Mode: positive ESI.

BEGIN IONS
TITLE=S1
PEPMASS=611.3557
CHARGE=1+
138.0284 14
176.0441 9
189.0518 20 C9H10NaO3+
259.0942 7 C13H16NaO4+
286.0813 8
287.0892 18 C14H16NaO5+
304.0916 100 C14H17NaO6+•
305.0988 17 C14H18NaO6+
611.3556 29 precursor
END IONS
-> Ion formula probably C34H52NaO8+. Estimated probability 0.70. Retention 832 s.

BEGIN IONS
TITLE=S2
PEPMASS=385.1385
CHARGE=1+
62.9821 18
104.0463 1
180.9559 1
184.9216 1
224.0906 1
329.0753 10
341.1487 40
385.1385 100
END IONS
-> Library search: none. No formula scored well. Mass differences fit CO2 to 341.1487, C4H8 to 329.0753. Retention 866 s.

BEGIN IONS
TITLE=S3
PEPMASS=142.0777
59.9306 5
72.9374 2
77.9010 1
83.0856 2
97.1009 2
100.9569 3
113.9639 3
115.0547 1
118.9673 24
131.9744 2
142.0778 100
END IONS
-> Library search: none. No formula scored well. Retention 879 s.

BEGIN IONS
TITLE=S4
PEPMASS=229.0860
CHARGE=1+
129.0698 9 C10H9+ (loss of C4H4O3)
141.0696 4 C11H9+ (loss of C3H4O3)
142.0777 54 C11H10+•
145.0647 2 C10H9O+ (loss of C4H4O2)
152.0621 2
155.0853 2
157.0654 2
157.1012 38 C12H13+ (loss of C2O3)
159.0802 2
167.0853 3 C13H11+ (loss of CH2O3)
170.0724 3
173.0599 4 C11H9O2+ (loss of C3H4O)
173.0961 9 C12H13O+ (loss of C2O2)
183.0805 2 C13H11O+ (loss of CH2O2)
185.0961 4 C13H13O+ (loss of CO2)
187.0750 2
201.0908 25 C13H13O2+ (loss of CO)
211.0753 8 C14H11O2+ (loss of H2O)
229.0860 100 precursor
END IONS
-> Ion formula probably C14H13O3+. The call may need more than this one scan. Estimated probability 0.64. Retention 875 s.

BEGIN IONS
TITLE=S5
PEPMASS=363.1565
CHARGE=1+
90.9767 5
158.9645 5
167.0370 3
193.9146 4
307.0939 100 C17H16NaO4+ (loss of C4H8)
345.1457 59 C21H22NaO3+ (loss of H2O)
363.1576 19 precursor
END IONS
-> [M+Na]+ of C21H24O4; a weak lead is COc1cc(CCc2ccccc2)c(C(=O)O)c(O)c1CC=C(C)C or something close to it. Class: Stilbenes. This ion alone may not settle the call. Estimated probability 0.67. Retention 867 s.

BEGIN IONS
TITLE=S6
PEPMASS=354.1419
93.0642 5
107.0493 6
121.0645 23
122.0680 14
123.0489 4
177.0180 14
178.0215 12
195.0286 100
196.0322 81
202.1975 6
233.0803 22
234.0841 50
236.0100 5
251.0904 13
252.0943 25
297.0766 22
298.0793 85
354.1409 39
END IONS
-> Ion formula C21H21O5+; adduct and structure open. What was isolated is the M+1 isotope of that ion. Retention 810 s.

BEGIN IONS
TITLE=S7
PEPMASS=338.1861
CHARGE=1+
69.0702 10 C5H9+
155.0728 21 C11H9N+•
170.0841 3
171.0918 11 C11H11N2+ (loss of C9H13NO2)
198.1278 3
210.1275 15 C15H16N+ (loss of C5H8N2O2)
211.1353 100 C15H17N+•
212.1430 5 C15H18N+ (loss of C5H6N2O2)
270.1238 34 C15H16N3O2+ (loss of C5H8)
282.1240 11 C16H16N3O2+ (loss of C4H8)
338.1862 94 precursor
END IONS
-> C20H24N3O2+; most likely C20H23N3O2 as [M+H]+. No structure assigned. Estimated probability 0.81. Retention 799 s.

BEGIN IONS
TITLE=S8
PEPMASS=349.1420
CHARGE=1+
83.0494 13 C5H7O+
199.0365 58 C10H8NaO3+ (loss of C10H14O)
234.0392 7
349.1405 100 precursor
END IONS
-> Ion formula probably C20H22NaO4+. Estimated probability 0.51. Retention 693 s.
Structure candidates for C20H22O4 [M+Na]+, most likely first: Dentatin, C=CC(C)(C)c1c2c(c(OC)c3ccc(=O)oc13)C=CC(C)(C)O2 0.35; not listed 0.65

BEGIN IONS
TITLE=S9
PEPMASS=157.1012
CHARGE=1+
74.9378 9
92.9478 5
115.9642 30
128.0624 3
129.0697 10 C10H9+ (loss of C2H4)
133.9747 12
141.0698 8 C11H9+ (loss of CH4)
142.0777 97 C11H10+•
155.0851 3
157.1011 100 precursor
END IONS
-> Ion formula probably C12H13+. Estimated probability 0.57. Retention 878 s.

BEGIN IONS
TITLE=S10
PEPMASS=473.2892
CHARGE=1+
64.9007 5
64.9779 12
73.9265 6
82.0272 6
143.1067 13 C8H15O2+
163.9506 6
165.0544 8 C9H9O3+
197.0941 8
205.0866 7 C12H13O3+
205.1586 15 C14H21O+
223.1686 18 C14H23O2+
231.1026 14
249.1123 11 C14H17O4+
296.7111 7
359.1846 14 C21H27O5+ (loss of C7H14O)
377.1968 22 C21H29O6+ (loss of C7H12)
389.2332 100 C23H33O5+ (loss of C5H8O)
END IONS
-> C28H41O6+; most likely C28H40O6 as [M+H]+. No structure assigned. Estimated probability 0.75. Retention 754 s.
Structure candidates for C28H40O6 [M+H]+, most likely first: Cochlioquinone b, CCC(C)C(=O)C(C)C1=CC(=O)C2=C(OC3(C)CCC4OC(C(C)(C)O)CCC4(C)C3C2)C1=O 0.30; CCC(C)C(=O)C(C)C1=CC(=O)C2=C(OC3(C)CCC4OC(C)(C)C(O)CCC4(C)C3C2)C1=O 0.08; not listed 0.62

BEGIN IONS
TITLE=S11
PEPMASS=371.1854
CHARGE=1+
149.0593 7 C9H9O2+
149.0962 3
163.1120 7 C11H15O+
165.0696 3
173.0959 4 C12H13O+ (loss of C10H14O4)
215.1059 6 C14H15O2+ (loss of C8H12O3)
217.0855 18 C13H13O3+ (loss of C9H14O2)
229.0854 8 C14H13O3+ (loss of C8H14O2)
243.1015 100 C15H15O3+ (loss of C7H12O2)
269.1182 4
283.1326 4
311.1630 5 C20H23O3+ (loss of C2H4O2)
321.1481 6 C21H21O3+ (loss of CH6O2)
339.1581 13 C21H23O4+ (loss of CH4O)
371.1883 14 precursor
END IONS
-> C22H27O5+; most likely C22H26O5 as [M+H]+. No structure assigned. Estimated probability 0.81. Retention 837 s.

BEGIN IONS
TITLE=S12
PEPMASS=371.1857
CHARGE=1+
142.0775 4
157.1013 7 C12H13+
177.1274 5 C12H17O+ (loss of C10H10O4)
189.0548 6 C11H9O3+ (loss of C11H18O2)
201.0901 5 C13H13O2+ (loss of C9H14O3)
203.0699 12 C12H11O3+ (loss of C10H16O2)
229.0858 100 C14H13O3+ (loss of C8H14O2)
255.1018 3
329.1742 9 C20H25O4+ (loss of C2H2O)
371.1858 14 precursor
END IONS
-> C22H27O5+; most likely C22H26O5 as [M+H]+. No structure assigned. Estimated probability 0.83. Retention 778 s.

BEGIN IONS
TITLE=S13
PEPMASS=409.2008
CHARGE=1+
107.0490 5 C7H7O+ hydroxybenzyl
121.0646 17 C8H9O+
177.0181 12 C9H5O4+
195.0287 58 C9H7O5+
233.0809 44 C13H13O4+ (loss of C12H16O)
251.0910 19 C13H15O5+ (loss of C12H14)
297.0756 100 C17H13O5+ (loss of C8H16)
353.1381 79 C21H21O5+ (loss of C4H8)
409.2005 5 precursor
END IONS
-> Likely 6,8-Diprenylnaringenin, CC(C)=CCc1c(O)c(CC=C(C)C)c2c(c1O)C(=O)CC(c1ccc(O)cc1)O2 (C25H28O5, [M+H]+). Class: Flavonoids. Estimated probability 0.72. Retention 809 s.
Structure candidates for C25H28O5 [M+H]+, most likely first: 6,8-Diprenylnaringenin, CC(C)=CCc1c(O)c(CC=C(C)C)c2c(c1O)C(=O)CC(c1ccc(O)cc1)O2 0.72; CC(C)=CCc1c(O)c(CC=C(C)C)c2c(c1O)C(=O)C(c1ccc(O)cc1)CO2 0.06; not listed 0.22

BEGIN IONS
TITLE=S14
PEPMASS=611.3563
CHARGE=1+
138.0287 12
140.9828 4
148.1925 7
160.9096 4
176.0446 9
189.0520 17 C9H10NaO3+
228.0400 4
286.0814 10
287.0900 20 C14H16NaO5+
304.0919 100 C14H17NaO6+•
305.1000 17 C14H18NaO6+
426.1692 5
439.6501 5
528.1779 5
611.3536 22 precursor
END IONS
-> Ion formula probably C34H52NaO8+. Estimated probability 0.70. Retention 743 s.

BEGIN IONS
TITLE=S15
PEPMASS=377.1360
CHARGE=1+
149.0573 22 C7H10NaO2+
251.0678 100 C14H12NaO3+ (loss of C7H10O2)
377.1357 49 precursor
END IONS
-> Ion formula probably C21H22NaO5+. Estimated probability 0.88. Retention 806 s.

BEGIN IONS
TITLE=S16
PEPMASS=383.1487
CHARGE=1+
109.0284 4
137.0598 7 C8H9O2+
151.0753 33 C9H11O2+
177.0180 23 C9H5O4+
195.0286 100 C9H7O5+ (loss of C13H16O)
203.0336 5 C11H7O4+ (loss of C11H16O2)
233.0808 54 C13H13O4+ (loss of C9H10O2)
251.0914 32 C13H15O5+ (loss of C9H8O)
309.0743 6 C18H13O5+ (loss of C4H10O)
327.0859 44 C18H15O6+ (loss of C4H8)
383.1491 18 precursor
END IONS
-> Ion formula probably C22H23O6+. Estimated probability 0.88. Retention 824 s.

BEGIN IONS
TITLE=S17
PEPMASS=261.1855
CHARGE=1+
67.0546 3 C5H7+ (loss of C12H18O2)
69.0702 5 C5H9+ (loss of C12H16O2)
71.0859 6 C5H11+ (loss of C12H14O2)
121.0647 7 C8H9O+ (loss of C9H16O)
131.0854 7 C10H11+ (loss of C7H14O2)
135.0436 4 C8H7O2+ (loss of C9H18)
135.0802 4 C9H11O+ (loss of C8H14O)
137.0594 3 C8H9O2+ (loss of C9H16)
145.1012 4 C11H13+ (loss of C6H12O2)
149.0600 9 C9H9O2+ (loss of C8H16)
158.0731 3 C11H10O+•
159.0809 14 C11H11O+ (loss of C6H14O)
163.0755 8 C10H11O2+ (loss of C7H14)
173.0963 17 C12H13O+ (loss of C5H12O)
176.0832 4 C11H12O2+•
177.1263 3
191.1065 19 C12H15O2+ (loss of C5H10)
191.1427 15 C13H19O+ (loss of C4H6O)
193.1223 20 C12H17O2+ (loss of C5H8)
201.1631 3 C15H21+ (loss of C2H4O2)
204.1150 5 C13H16O2+•
205.1220 6 C13H17O2+ (loss of C4H8)
207.1376 7 C13H19O2+ (loss of C4H6)
219.1380 9 C14H19O2+ (loss of C3H6)
229.1592 8 C16H21O+ (loss of CH4O)
233.1543 17 C15H21O2+ (loss of C2H4)
233.1905 5 C16H25O+ (loss of CO)
261.1849 100 precursor
END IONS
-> Ion formula probably C17H25O2+. Estimated probability 0.83. Retention 731 s.

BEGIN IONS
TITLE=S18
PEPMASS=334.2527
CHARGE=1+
69.0702 20 C5H9+
70.0734 4
194.0966 4 C14H12N+ (loss of C10H20)
206.1263 4
208.1118 4 C15H14N+ (loss of C9H18)
209.1190 2
210.1274 7 C15H16N+ (loss of C9H16)
222.1285 2 C16H16N+ (loss of C8H16)
223.1353 2
236.1440 3 C17H18N+ (loss of C7H14)
247.1702 3
248.1442 2 C18H18N+ (loss of C6H14)
248.1724 6
250.1593 9 C18H20N+ (loss of C6H12)
263.1683 8
264.1744 4
265.1821 5 C19H23N+•
266.1855 5
276.1741 3 C20H22N+ (loss of C4H10)
278.1901 49 C20H24N+ (loss of C4H8)
304.2051 2 C22H26N+ (loss of C2H6)
319.2292 10 C23H29N+•
330.8417 2
334.2527 100 precursor
END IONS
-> C24H32N+; most likely C24H31N as [M+H]+. No structure assigned. Estimated probability 0.84. Retention 797 s.

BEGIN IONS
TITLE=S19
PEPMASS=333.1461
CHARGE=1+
251.0679 45 C14H12NaO3+ (loss of C6H10)
265.0836 16 C15H14NaO3+ (loss of C5H8)
333.1460 100 precursor
END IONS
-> Likely C=CC1(C)CC(C=C(C)C)Oc2c1c(=O)oc1cccc(C)c21 (C20H22O3, [M+Na]+). Estimated probability 0.89. Retention 875 s.
Structure candidates for C20H22O3 [M+Na]+, most likely first: C=CC1(C)CC(C=C(C)C)Oc2c1c(=O)oc1cccc(C)c21 0.89; not listed 0.11

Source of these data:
Mass spectrometer: Q Exactive
Preparation in this study: Natural product library plates analysed by LC-MS/MS, Q Exactive, positive ionisation mode.
Method: Q Exactive, positive mode
Material: natural product library plate
Data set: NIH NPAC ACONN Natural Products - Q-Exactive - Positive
Keywords: Natural Products
